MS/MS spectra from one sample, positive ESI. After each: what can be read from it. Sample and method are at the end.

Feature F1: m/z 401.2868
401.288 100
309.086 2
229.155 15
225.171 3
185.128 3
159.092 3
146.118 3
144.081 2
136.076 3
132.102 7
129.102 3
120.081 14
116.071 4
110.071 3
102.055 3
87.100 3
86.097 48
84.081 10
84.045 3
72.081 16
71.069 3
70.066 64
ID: Likely isoleucylleucylarginine, CCC(C)C(N)C(=O)NC(CC(C)C)C(=O)NC(CCCN=C(N)N)C(=O)O or a close isomer (C18H36N6O4, [M+H]+). Elutes at 2.9 min.
Annotated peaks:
- m/z 401.288 C18H37N6O4+ (precursor)
- m/z 229.155 C11H21N2O3+
- m/z 225.171 C11H21N4O+
- m/z 159.092 C10H11N2+
- m/z 146.118 C7H16NO2+
- m/z 136.076 C8H10NO+
- m/z 132.102 C6H14NO2+
- m/z 116.071 C5H10NO2+
- m/z 110.071 C5H8N3+
- m/z 102.055 C4H8NO2+
- m/z 86.097 C5H12N+
- m/z 84.081 C5H10N+
- m/z 84.045 C4H6NO+
- m/z 72.081 C4H10N+
- m/z 70.066 C4H8N+

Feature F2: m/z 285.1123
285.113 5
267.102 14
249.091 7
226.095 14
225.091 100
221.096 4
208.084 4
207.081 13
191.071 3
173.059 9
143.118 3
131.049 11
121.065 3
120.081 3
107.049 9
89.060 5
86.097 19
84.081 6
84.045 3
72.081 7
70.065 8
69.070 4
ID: Losses from the precursor: H2O to 267.102, C2H4O2 to 225.091. Low-mass fragments fit 86.097 C5H12N+, 84.081 C5H10N+, 72.081 C4H10N+, 70.065 C4H8N+. Often a marker: 86.097 (leucine or isoleucine immonium); isomers are possible. Elutes at 2.8 min.

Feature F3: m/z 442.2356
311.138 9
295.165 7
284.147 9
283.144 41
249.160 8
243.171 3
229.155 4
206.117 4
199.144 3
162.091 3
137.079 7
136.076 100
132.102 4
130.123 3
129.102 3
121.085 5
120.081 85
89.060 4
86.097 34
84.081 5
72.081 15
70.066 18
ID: Likely formula C24H31N3O5 ([M+H]+, ion C24H32N3O5+). Likely class: Carboxylic acids and derivatives. Elutes at 2.8 min.
Structure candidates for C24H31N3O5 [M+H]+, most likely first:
- Tyr-Phe-Leu, CC(C)CC(NC(=O)C(Cc1ccccc1)NC(=O)C(N)Cc1ccc(O)cc1)C(=O)O 9%
- Phe-Tyr-Leu, CC(C)CC(NC(=O)C(Cc1ccc(O)cc1)NC(=O)C(N)Cc1ccccc1)C(=O)O 8%
- Phe-Tyr-Ile, CCC(C)C(NC(=O)C(Cc1ccc(O)cc1)NC(=O)C(N)Cc1ccccc1)C(=O)O 6%
- Tyr-Phe-Ile, CCC(C)C(NC(=O)C(Cc1ccccc1)NC(=O)C(N)Cc1ccc(O)cc1)C(=O)O 4%
- something else 73%
Annotated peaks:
- m/z 311.138 C18H19N2O3+
- m/z 295.165 C15H23N2O4+
- m/z 283.144 C17H19N2O2+
- m/z 249.160 C14H21N2O2+
- m/z 206.117 C12H16NO2+
- m/z 136.076 C8H10NO+
- m/z 132.102 C6H14NO2+
- m/z 86.097 C5H12N+
- m/z 84.081 C5H10N+
- m/z 72.081 C4H10N+
- m/z 70.066 C4H8N+

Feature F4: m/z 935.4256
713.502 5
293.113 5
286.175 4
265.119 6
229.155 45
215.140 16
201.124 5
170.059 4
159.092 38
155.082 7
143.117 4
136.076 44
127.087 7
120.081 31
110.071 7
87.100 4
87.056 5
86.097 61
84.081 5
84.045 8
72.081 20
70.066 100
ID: Best ion formula, uncertain: C44H59N10O13+. Elutes at 2.9 min.
Annotated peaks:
- m/z 229.155 C11H21N2O3+
- m/z 215.140 C10H19N2O3+
- m/z 201.124 C9H17N2O3+
- m/z 170.059 C11H8NO+
- m/z 159.092 C10H11N2+
- m/z 155.082 C7H11N2O2+
- m/z 143.117 C7H15N2O+
- m/z 136.076 C8H10NO+
- m/z 127.087 C6H11N2O+
- m/z 110.071 C5H8N3+
- m/z 87.056 C3H7N2O+
- m/z 86.097 C5H12N+
- m/z 84.081 C5H10N+
- m/z 84.045 C4H6NO+
- m/z 72.081 C4H10N+
- m/z 70.066 C4H8N+

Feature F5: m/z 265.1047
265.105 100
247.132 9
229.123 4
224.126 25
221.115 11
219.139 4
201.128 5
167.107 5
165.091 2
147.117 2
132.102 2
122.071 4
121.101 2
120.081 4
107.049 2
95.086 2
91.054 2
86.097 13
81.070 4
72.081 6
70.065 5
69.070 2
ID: Losses from the precursor: CO2 to 221.115. Low-mass fragments fit 121.101 C9H13+, 95.086 C7H11+, 91.054 C7H7+, 86.097 C5H12N+, 81.070 C6H9+, 72.081 C4H10N+, 70.065 C4H8N+, 69.070 C5H9+. Often a marker: 86.097 (leucine or isoleucine immonium), 70.065 (proline immonium); isomers are possible. Elutes at 2.9 min.

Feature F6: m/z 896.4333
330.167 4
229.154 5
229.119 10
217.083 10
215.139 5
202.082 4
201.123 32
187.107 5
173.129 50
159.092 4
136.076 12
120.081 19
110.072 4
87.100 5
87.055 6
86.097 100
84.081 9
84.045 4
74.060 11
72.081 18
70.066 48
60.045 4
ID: Best ion formula, uncertain: C39H62N9O15+. Elutes at 2.8 min.
Annotated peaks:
- m/z 229.154 C11H21N2O3+
- m/z 215.139 C10H19N2O3+
- m/z 202.082 C7H12N3O4+
- m/z 201.123 C9H17N2O3+
- m/z 187.107 C8H15N2O3+
- m/z 173.129 C8H17N2O2+
- m/z 159.092 C10H11N2+
- m/z 136.076 C8H10NO+
- m/z 110.072 C5H8N3+
- m/z 87.055 C3H7N2O+
- m/z 86.097 C5H12N+
- m/z 84.081 C5H10N+
- m/z 84.045 C4H6NO+
- m/z 74.060 C3H8NO+
- m/z 72.081 C4H10N+
- m/z 70.066 C4H8N+
- m/z 60.045 C2H6NO+

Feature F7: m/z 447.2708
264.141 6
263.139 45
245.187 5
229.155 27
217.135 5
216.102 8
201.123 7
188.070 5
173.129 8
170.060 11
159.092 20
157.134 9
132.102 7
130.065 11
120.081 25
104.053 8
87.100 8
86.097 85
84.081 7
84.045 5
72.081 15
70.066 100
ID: Low-mass fragments fit 159.092 C10H11N2+, 130.065 C9H8N+, 86.097 C5H12N+, 84.081 C5H10N+, 84.045 C4H6NO+, 72.081 C4H10N+, 70.066 C4H8N+. Often a marker: 159.092 (tryptophan immonium), 86.097 (leucine or isoleucine immonium), 70.066 (proline immonium); isomers are possible. Elutes at 2.7 min.

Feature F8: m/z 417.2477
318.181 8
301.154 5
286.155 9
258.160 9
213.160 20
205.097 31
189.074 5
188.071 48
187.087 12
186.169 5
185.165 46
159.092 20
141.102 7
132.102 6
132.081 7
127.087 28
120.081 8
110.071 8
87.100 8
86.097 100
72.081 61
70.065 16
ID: Tentatively CC(C)CC(NC(=O)C(N)C(C)C)C(=O)NC(Cc1c[nH]c2ccccc12)C(=O)O or a related isomer (C22H32N4O4, [M+H]+). Likely class: Polypeptides. Elutes at 2.8 min.
Structure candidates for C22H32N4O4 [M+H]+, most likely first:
- CC(C)CC(NC(=O)C(N)C(C)C)C(=O)NC(Cc1c[nH]c2ccccc12)C(=O)O 14%
- CCC(C)C(NC(=O)C(N)C(C)C)C(=O)NC(Cc1c[nH]c2ccccc12)C(=O)O 5%
- something else 81%
Annotated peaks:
- m/z 318.181 C17H24N3O3+ (loss of C5H9NO)
- m/z 301.154 C17H21N2O3+
- m/z 286.155 C16H20N3O2+
- m/z 258.160 C15H20N3O+
- m/z 213.160 C11H21N2O2+
- m/z 205.097 C11H13N2O2+
- m/z 188.071 C11H10NO2+
- m/z 187.087 C11H11N2O+
- m/z 185.165 C10H21N2O+
- m/z 159.092 C10H11N2+
- m/z 141.102 C7H13N2O+
- m/z 132.102 C6H14NO2+
- m/z 132.081 C9H10N+
- m/z 127.087 C6H11N2O+
- m/z 110.071 C5H8N3+
- m/z 86.097 C5H12N+
- m/z 72.081 C4H10N+
- m/z 70.065 C4H8N+

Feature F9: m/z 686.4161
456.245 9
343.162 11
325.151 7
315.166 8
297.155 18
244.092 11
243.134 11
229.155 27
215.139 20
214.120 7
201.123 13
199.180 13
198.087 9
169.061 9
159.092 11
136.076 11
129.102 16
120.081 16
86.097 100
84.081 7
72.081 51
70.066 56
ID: Low-mass fragments fit 159.092 C10H11N2+, 86.097 C5H12N+, 84.081 C5H10N+, 72.081 C4H10N+, 70.066 C4H8N+. Often a marker: 86.097 (leucine or isoleucine immonium), 70.066 (proline immonium); isomers are possible. Elutes at 2.8 min.

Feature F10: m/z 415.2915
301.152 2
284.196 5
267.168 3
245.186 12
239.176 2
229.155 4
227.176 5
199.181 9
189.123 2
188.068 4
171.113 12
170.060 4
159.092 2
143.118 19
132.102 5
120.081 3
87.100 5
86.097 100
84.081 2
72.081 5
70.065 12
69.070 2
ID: Tentatively CC(C)CC(NC(=O)C(CC(C)C)NC(=O)C(NC(=O)C(C)N)C(C)C)C(=O)O or a related isomer (C20H38N4O5, [M+H]+). Likely class: Polypeptides. Elutes at 2.8 min.
Annotated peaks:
- m/z 284.196 C14H26N3O3+
- m/z 245.186 C12H25N2O3+
- m/z 229.155 C11H21N2O3+
- m/z 227.176 C12H23N2O2+
- m/z 199.181 C11H23N2O+
- m/z 171.113 C8H15N2O2+
- m/z 143.118 C7H15N2O+
- m/z 132.102 C6H14NO2+
- m/z 86.097 C5H12N+
- m/z 72.081 C4H10N+
- m/z 70.065 C4H8N+

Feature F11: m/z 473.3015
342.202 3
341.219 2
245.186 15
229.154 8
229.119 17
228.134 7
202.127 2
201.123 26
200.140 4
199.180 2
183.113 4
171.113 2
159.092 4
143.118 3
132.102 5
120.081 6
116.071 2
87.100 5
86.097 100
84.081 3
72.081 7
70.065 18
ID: Low-mass fragments fit 86.097 C5H12N+, 72.081 C4H10N+, 70.065 C4H8N+. Often a marker: 86.097 (leucine or isoleucine immonium), 70.065 (proline immonium); isomers are possible. Tentative formulas, best first: C27H41N2O5+ (score 0.27, explains 89%). Elutes at 2.8 min.

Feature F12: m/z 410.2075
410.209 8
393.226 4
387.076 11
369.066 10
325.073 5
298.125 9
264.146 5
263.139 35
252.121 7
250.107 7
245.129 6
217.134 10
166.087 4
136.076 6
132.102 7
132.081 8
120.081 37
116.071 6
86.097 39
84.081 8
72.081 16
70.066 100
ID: Low-mass fragments fit 132.081 C9H10N+, 116.071 C5H10NO2+, 86.097 C5H12N+, 84.081 C5H10N+, 72.081 C4H10N+, 70.066 C4H8N+. Often a marker: 86.097 (leucine or isoleucine immonium), 70.066 (proline immonium); isomers are possible. Tentative formulas, best first: C23H28N3O4+ (score 0.39, explains 80%). Elutes at 2.9 min.

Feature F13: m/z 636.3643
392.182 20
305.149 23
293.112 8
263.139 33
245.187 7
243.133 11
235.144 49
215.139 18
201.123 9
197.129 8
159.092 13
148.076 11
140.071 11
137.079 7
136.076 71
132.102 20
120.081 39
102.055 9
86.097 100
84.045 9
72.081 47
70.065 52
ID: Low-mass fragments fit 159.092 C10H11N2+, 102.055 C4H8NO2+, 86.097 C5H12N+, 84.045 C4H6NO+, 72.081 C4H10N+, 70.065 C4H8N+. Often a marker: 86.097 (leucine or isoleucine immonium), 70.065 (proline immonium); isomers are possible. Elutes at 2.9 min.

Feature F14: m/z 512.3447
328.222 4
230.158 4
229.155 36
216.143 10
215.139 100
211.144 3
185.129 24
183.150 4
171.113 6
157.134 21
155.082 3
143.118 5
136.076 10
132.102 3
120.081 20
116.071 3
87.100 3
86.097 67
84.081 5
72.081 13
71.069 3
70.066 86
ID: Best ion formula, uncertain: C25H46N5O6+. Elutes at 2.8 min.
Annotated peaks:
- m/z 229.155 C11H21N2O3+
- m/z 215.139 C10H19N2O3+
- m/z 185.129 C9H17N2O2+
- m/z 171.113 C8H15N2O2+
- m/z 157.134 C8H17N2O+
- m/z 143.118 C7H15N2O+
- m/z 136.076 C8H10NO+
- m/z 86.097 C5H12N+
- m/z 84.081 C5H10N+
- m/z 72.081 C4H10N+
- m/z 70.066 C4H8N+

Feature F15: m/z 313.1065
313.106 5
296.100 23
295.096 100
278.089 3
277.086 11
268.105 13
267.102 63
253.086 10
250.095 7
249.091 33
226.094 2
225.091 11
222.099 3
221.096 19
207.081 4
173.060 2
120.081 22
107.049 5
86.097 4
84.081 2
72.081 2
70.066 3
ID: Losses from the precursor: H2O to 295.096, 2 H2O to 277.086, CH2O2 to 267.102, CH2O2 + H2O to 249.091. Tentative formulas, best first: C10H21N2O7S+ (score 0.19, explains 79%). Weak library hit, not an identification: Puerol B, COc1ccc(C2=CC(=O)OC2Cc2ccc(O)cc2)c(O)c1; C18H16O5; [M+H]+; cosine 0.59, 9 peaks. Elutes at 2.9 min.

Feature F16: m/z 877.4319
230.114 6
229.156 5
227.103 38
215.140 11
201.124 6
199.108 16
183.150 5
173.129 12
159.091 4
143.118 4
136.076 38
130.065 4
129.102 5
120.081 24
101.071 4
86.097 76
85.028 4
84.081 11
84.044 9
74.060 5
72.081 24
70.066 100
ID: Best ion formula, uncertain: C40H61N8O14+. Elutes at 2.8 min.
Annotated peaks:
- m/z 229.156 C11H21N2O3+
- m/z 215.140 C10H19N2O3+
- m/z 201.124 C9H17N2O3+
- m/z 199.108 C9H15N2O3+
- m/z 183.150 C10H19N2O+
- m/z 173.129 C8H17N2O2+
- m/z 159.091 C10H11N2+
- m/z 143.118 C7H15N2O+
- m/z 136.076 C8H10NO+
- m/z 130.065 C9H8N+
- m/z 101.071 C4H9N2O+
- m/z 86.097 C5H12N+
- m/z 84.081 C5H10N+
- m/z 84.044 C4H6NO+
- m/z 74.060 C3H8NO+
- m/z 72.081 C4H10N+
- m/z 70.066 C4H8N+

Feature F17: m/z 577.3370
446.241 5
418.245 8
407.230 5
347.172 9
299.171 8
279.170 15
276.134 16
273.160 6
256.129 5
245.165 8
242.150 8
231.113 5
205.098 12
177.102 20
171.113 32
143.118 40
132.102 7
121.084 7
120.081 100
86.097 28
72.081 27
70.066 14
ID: Likely formula C28H44N6O7 ([M+H]+, ion C28H45N6O7+). Elutes at 2.8 min.
Annotated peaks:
- m/z 446.241 C22H32N5O5+
- m/z 418.245 C21H32N5O4+
- m/z 407.230 C20H31N4O5+
- m/z 347.172 C17H23N4O4+
- m/z 299.171 C13H23N4O4+
- m/z 279.170 C15H23N2O3+
- m/z 276.134 C14H18N3O3+
- m/z 273.160 C16H21N2O2+
- m/z 256.129 C11H18N3O4+
- m/z 245.165 C15H21N2O+
- m/z 242.150 C11H20N3O3+
- m/z 231.113 C13H15N2O2+
- m/z 205.098 C11H13N2O2+
- m/z 177.102 C10H13N2O+
- m/z 171.113 C8H15N2O2+
- m/z 143.118 C7H15N2O+
- m/z 132.102 C6H14NO2+
- m/z 86.097 C5H12N+
- m/z 72.081 C4H10N+
- m/z 70.066 C4H8N+

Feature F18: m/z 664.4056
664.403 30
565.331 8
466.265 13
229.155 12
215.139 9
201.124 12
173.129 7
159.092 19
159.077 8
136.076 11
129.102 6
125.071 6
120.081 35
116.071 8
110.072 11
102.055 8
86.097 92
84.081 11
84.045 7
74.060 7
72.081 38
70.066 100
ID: Likely formula C30H55N7O8 ([M+Na]+, ion C30H55N7NaO8+). Likely class: Carboxylic acids and derivatives. Another ion of the same compound would help confirm this. Elutes at 2.8 min.
Annotated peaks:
- m/z 664.403 C30H55N7NaO8+ (precursor)
- m/z 215.139 C10H19N2O3+
- m/z 201.124 C9H17N2O3+
- m/z 173.129 C8H17N2O2+
- m/z 159.092 C10H11N2+
- m/z 136.076 C8H10NO+
- m/z 125.071 C6H9N2O+
- m/z 116.071 C5H10NO2+
- m/z 110.072 C5H8N3+
- m/z 102.055 C4H8NO2+
- m/z 86.097 C5H12N+
- m/z 84.081 C5H10N+
- m/z 84.045 C4H6NO+
- m/z 74.060 C3H8NO+
- m/z 72.081 C4H10N+
- m/z 70.066 C4H8N+

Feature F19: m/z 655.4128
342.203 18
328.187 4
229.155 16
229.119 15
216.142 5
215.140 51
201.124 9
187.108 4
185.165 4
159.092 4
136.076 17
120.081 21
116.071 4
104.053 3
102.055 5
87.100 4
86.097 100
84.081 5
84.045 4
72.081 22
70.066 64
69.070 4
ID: Low-mass fragments fit 86.097 C5H12N+, 72.081 C4H10N+, 70.066 C4H8N+. Often a marker: 86.097 (leucine or isoleucine immonium), 70.066 (proline immonium); isomers are possible. Elutes at 2.9 min.

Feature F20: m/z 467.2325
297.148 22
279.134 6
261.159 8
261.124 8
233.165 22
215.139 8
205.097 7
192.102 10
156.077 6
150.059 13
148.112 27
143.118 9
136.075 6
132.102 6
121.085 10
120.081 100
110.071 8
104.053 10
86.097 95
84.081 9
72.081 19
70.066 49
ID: Likely formula C22H34N4O5S ([M+H]+, ion C22H35N4O5S+). Elutes at 2.7 min.
Annotated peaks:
- m/z 279.134 C14H19N2O4+
- m/z 261.159 C15H21N2O2+
- m/z 261.124 C14H17N2O3+
- m/z 233.165 C14H21N2O+
- m/z 215.139 C10H19N2O3+
- m/z 205.097 C11H13N2O2+
- m/z 192.102 C11H14NO2+
- m/z 156.077 C6H10N3O2+
- m/z 150.059 C5H12NO2S+
- m/z 148.112 C10H14N+
- m/z 143.118 C7H15N2O+
- m/z 136.075 C8H10NO+
- m/z 132.102 C6H14NO2+
- m/z 110.071 C5H8N3+
- m/z 104.053 C4H10NS+
- m/z 86.097 C5H12N+
- m/z 84.081 C5H10N+
- m/z 72.081 C4H10N+
- m/z 70.066 C4H8N+

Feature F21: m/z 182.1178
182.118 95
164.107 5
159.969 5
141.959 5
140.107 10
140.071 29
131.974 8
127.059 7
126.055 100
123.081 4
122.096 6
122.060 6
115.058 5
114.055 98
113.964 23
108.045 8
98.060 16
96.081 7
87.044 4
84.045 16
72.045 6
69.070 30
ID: Likely formula C10H15NO2 ([M+H]+, ion C10H16NO2+). Elutes at 2.8 min.
Annotated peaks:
- m/z 182.118 C10H16NO2+ (precursor)
- m/z 164.107 C10H14NO+ (loss of H2O)
- m/z 140.107 C8H14NO+ (loss of C2H2O)
- m/z 140.071 C7H10NO2+ (loss of C3H6)
- m/z 126.055 C6H8NO2+ (loss of C4H8)
- m/z 122.096 C8H12N+ (loss of C2H4O2)
- m/z 122.060 C7H8NO+ (loss of C3H8O)
- m/z 114.055 C5H8NO2+ (loss of C5H8)
- m/z 108.045 C6H6NO+ (loss of C4H10O)
- m/z 98.060 C5H8NO+ (loss of C5H8O)
- m/z 96.081 C6H10N+ (loss of C4H6O2)
- m/z 84.045 C4H6NO+ (loss of C6H10O)
- m/z 72.045 C3H6NO+
- m/z 69.070 C5H9+

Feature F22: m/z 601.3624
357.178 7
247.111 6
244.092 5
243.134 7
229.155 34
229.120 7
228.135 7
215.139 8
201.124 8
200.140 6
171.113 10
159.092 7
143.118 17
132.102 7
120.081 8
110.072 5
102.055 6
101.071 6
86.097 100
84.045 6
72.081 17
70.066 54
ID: Low-mass fragments fit 159.092 C10H11N2+, 102.055 C4H8NO2+, 101.071 C4H9N2O+, 86.097 C5H12N+, 84.045 C4H6NO+, 72.081 C4H10N+, 70.066 C4H8N+. Often a marker: 86.097 (leucine or isoleucine immonium), 70.066 (proline immonium); isomers are possible. Elutes at 2.8 min.

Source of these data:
Species: Mus musculus
Instrument: QExactive
Study design: Male DBA/2J mice were treated chronically with paroxetine, an SSRI antidepressant, or vehicle for two weeks. Fecal pellets were collected after 1 and 2 weeks to test how the drug changes the fecal metabolome, especially bile acids.
Strain: DBA/2J
Time: 2 weeks
Material: feces
Data set: Mouse Paroxetine administration
Tags: fecal metabolome, paroxetine, mouse
